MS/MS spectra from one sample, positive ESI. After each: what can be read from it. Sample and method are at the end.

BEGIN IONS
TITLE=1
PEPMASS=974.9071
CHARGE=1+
563.5787 50
564.5854 72
577.5790 288
578.6069 418
589.5717 33
590.6118 53
591.6799 225 C42H87+
592.6367 324 C40H82NO+
603.6555 70
604.6366 116 C41H82NO+
605.6523 123
606.6349 194
617.6541 34
618.6583 60
619.6573 46
620.6677 63 C42H86NO+
634.6730 39
646.7051 41
647.7115 151
648.6787 87
660.6692 33
661.7084 100
662.7076 208
673.6756 141
674.7354 345
675.7266 396
676.6979 999 C45H90NO2+
687.7217 82
688.6930 206 C46H90NO2+
689.7220 56
690.7079 121
701.7680 208
702.7271 548
704.7281 35
958.1833 65
958.9560 411
END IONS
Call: Tentative composition C62H120NO6+. Likely class: Glycerolipids. Elutes at 73.4 min.

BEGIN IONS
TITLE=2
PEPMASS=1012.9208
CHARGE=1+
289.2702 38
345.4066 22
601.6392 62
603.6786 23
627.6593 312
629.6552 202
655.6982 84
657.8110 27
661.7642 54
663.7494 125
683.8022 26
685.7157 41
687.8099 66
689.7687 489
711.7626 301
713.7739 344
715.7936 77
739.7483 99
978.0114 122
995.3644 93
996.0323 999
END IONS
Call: Tentative composition C65H122NO6+. Elutes at 73.4 min.

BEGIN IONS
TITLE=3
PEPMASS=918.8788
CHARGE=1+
549.6552 27
563.6044 178
577.5863 112
591.6600 132
605.7025 31
617.6622 34
619.6756 669 C43H87O+
620.3330 20
633.6337 30
645.7115 999
647.6985 51
659.6857 26
661.7604 22
673.7089 80
884.0418 30
901.8746 585
END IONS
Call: Tentative composition C59H116NO5+. Elutes at 73.5 min.

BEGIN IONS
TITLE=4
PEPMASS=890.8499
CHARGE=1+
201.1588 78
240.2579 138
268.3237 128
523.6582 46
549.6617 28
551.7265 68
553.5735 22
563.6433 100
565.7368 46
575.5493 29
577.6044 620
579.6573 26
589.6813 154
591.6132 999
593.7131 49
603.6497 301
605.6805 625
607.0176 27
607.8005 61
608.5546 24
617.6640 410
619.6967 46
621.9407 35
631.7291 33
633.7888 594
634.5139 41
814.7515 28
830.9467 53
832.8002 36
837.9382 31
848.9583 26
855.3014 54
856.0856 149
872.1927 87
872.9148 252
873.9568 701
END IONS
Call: Tentative composition C57H112NO5+. Elutes at 73.5 min.

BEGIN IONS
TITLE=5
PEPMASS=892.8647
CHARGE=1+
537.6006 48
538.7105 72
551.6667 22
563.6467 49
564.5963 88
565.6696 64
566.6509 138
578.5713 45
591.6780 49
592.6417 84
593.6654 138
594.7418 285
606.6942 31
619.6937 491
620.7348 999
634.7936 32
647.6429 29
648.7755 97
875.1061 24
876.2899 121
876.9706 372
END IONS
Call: Tentative composition C57H114NO5+. Elutes at 73.5 min.

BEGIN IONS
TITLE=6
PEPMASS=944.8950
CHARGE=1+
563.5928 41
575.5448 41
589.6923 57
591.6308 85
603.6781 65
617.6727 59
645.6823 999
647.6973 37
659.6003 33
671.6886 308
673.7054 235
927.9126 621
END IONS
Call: Tentative composition C61H118NO5+. A better scan would help confirm this. Elutes at 73.5 min.

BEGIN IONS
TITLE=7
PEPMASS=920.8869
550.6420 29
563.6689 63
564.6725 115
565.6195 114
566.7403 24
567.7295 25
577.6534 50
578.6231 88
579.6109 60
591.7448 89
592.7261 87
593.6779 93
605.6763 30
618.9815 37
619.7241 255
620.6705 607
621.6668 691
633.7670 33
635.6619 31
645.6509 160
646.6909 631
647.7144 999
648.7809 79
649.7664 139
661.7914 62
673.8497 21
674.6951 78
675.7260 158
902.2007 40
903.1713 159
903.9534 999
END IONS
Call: Tentative composition C59H116NO5+. What was isolated is the M+2 isotope of that ion. Elutes at 73.6 min.

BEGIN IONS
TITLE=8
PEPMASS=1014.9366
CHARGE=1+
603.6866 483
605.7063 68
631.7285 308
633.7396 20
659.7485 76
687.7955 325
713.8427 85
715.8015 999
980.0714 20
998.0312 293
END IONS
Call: Tentative composition C65H124NO6+. Elutes at 73.6 min.

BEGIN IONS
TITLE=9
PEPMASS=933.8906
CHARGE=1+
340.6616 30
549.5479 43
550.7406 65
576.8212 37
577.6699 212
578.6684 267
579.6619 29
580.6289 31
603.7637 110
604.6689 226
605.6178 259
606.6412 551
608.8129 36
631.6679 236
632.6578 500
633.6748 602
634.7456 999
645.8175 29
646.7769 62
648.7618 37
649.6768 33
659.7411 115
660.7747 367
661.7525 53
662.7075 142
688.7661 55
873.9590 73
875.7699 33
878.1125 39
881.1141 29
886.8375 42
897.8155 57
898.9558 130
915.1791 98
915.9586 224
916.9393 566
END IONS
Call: Tentative composition C59H117N2O5+. A better scan would help confirm this. Elutes at 73.6 min.

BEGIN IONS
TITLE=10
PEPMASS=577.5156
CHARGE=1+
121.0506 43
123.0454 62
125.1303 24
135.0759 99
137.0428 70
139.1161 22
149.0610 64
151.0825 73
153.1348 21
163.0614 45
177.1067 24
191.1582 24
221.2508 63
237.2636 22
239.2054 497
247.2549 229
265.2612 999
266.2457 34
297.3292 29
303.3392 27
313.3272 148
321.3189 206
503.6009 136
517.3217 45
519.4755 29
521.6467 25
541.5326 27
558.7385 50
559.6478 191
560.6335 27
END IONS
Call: Ion formula C37H69O4+; adduct and structure open. A better scan would help confirm this. Some main peaks are unassigned, so the spectrum may be mixed. Elutes at 73.6 min.

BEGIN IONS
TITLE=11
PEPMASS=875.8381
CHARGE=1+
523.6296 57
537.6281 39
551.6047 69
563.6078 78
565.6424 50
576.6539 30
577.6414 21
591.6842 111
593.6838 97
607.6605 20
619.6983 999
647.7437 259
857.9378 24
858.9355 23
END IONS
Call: Ion formula C57H111O5+; adduct and structure open. A better scan would help confirm this. Elutes at 73.7 min.

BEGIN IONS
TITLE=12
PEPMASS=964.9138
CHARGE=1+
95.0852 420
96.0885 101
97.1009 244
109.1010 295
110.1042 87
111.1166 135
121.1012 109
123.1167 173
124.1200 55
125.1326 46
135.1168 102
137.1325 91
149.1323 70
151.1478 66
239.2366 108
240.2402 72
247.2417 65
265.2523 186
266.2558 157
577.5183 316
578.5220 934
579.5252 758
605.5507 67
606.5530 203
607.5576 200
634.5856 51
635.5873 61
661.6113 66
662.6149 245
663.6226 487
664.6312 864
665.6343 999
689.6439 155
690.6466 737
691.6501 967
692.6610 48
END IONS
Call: By mass alone: 151.1478 C11H19+, 149.1323 C11H17+, 137.1325 C10H17+, 135.1168 C10H15+, 123.1167 C9H15+, 121.1012 C9H13+, 111.1166 C8H15+, 109.1010 C8H13+, 97.1009 C7H13+, 95.0852 C7H11+. Elutes at 73.7 min.

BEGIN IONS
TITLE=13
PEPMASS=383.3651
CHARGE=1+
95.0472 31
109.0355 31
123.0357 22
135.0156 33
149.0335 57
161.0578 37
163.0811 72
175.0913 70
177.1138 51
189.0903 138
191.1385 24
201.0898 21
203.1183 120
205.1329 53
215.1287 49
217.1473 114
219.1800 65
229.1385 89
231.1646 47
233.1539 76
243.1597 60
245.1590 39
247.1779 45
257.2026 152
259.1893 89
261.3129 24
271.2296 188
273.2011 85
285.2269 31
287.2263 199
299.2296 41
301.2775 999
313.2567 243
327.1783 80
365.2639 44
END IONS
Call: Ion formula C28H47+; adduct and structure open. A better scan would help confirm this. Some main peaks are unassigned, so the spectrum may be mixed. Elutes at 73.7 min.

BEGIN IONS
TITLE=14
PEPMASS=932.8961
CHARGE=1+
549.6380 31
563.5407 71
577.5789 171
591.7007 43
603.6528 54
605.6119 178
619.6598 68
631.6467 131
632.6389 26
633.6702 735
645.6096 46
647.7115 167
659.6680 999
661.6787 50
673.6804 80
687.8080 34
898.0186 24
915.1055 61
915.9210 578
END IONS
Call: Tentative composition C60H118NO5+. A better scan would help confirm this. Elutes at 73.8 min.

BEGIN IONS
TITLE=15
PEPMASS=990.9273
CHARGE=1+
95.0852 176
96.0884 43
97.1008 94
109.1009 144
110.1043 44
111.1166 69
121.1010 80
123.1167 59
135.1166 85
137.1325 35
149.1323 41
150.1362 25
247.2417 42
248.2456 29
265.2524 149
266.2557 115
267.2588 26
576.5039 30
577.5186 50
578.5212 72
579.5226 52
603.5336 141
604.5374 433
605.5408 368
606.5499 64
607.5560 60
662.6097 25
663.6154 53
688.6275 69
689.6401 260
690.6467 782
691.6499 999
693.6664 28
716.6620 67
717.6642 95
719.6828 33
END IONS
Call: By mass alone: 135.1166 C10H15+, 123.1167 C9H15+, 121.1010 C9H13+, 111.1166 C8H15+, 109.1009 C8H13+, 97.1008 C7H13+, 95.0852 C7H11+. Elutes at 73.8 min.

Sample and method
Organism or sample type: Homo sapiens
Instrument: LTQ Orbitrap Velos
Study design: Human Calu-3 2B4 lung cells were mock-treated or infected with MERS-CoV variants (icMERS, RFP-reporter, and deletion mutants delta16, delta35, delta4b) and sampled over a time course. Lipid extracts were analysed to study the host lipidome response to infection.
Sample: treatment: MERS-CoV delta16 mutant infection; method: lipidomics, positive mode; material: Calu-3 2B4 cells; time: 18 hours
Data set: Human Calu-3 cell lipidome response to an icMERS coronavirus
